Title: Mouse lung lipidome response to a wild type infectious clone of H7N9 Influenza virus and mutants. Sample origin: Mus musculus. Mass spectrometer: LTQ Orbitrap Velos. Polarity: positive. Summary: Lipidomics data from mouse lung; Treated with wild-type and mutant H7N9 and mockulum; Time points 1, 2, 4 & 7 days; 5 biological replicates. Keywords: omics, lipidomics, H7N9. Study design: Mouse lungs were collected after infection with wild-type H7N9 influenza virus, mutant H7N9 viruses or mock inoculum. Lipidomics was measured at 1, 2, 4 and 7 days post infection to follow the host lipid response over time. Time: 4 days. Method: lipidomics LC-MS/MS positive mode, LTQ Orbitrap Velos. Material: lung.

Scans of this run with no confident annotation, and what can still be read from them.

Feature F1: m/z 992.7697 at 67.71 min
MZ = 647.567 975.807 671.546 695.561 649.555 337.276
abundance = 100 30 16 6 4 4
ion = [C44H73NO2+•] - [C49H69N+•] [C45H75O5+] [C44H73O3+] -
Interpretation: Best ion formula, uncertain: C65H102NO6+.

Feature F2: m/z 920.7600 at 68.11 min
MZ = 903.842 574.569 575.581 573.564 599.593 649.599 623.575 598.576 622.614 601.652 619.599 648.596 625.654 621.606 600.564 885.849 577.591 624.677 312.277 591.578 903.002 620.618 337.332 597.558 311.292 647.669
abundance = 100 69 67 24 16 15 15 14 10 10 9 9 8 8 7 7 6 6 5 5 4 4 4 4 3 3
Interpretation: Best ion formula, uncertain: C59H100NO6+. What was isolated is the M+2 isotope of that ion.

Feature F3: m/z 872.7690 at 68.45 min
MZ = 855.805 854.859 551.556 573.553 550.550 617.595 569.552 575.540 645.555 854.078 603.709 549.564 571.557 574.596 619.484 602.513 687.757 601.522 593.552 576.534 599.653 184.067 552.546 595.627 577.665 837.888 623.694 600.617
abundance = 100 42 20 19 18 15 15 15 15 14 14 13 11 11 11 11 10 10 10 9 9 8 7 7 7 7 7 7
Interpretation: Best ion formula, uncertain: C55H102NO6+.

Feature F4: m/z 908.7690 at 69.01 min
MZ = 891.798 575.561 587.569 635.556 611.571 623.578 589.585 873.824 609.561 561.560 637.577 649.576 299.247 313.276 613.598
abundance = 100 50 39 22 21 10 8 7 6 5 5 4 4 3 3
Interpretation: Best ion formula, uncertain: C58H102NO6+.

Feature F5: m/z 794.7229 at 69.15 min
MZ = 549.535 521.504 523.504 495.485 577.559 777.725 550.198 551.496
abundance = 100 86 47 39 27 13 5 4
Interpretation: Best ion formula, uncertain: C49H96NO6+.

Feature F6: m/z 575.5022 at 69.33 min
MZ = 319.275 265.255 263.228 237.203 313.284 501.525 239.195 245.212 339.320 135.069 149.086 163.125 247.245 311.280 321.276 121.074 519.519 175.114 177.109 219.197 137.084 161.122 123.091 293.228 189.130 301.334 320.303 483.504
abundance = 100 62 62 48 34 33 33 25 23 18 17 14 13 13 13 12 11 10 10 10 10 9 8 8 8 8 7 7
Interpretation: Composition C37H67O4+; not identified further. This scan alone may not settle the call. Some main peaks are unassigned, so the spectrum may be mixed.

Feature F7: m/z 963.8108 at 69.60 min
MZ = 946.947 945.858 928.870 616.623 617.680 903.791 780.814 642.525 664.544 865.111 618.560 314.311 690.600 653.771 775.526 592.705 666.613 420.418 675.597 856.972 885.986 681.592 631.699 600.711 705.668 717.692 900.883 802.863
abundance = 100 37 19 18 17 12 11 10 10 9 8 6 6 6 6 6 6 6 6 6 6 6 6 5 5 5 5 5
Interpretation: Best ion formula, uncertain: C61H107N2O6+. Another ion of the same compound would help confirm this.

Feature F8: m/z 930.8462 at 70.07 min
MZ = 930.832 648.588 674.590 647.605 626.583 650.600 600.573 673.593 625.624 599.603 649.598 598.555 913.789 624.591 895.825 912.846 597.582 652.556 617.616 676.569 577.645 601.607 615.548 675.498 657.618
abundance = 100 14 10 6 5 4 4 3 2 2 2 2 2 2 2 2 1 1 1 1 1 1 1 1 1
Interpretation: Best ion formula, uncertain: C59H112NO6+.
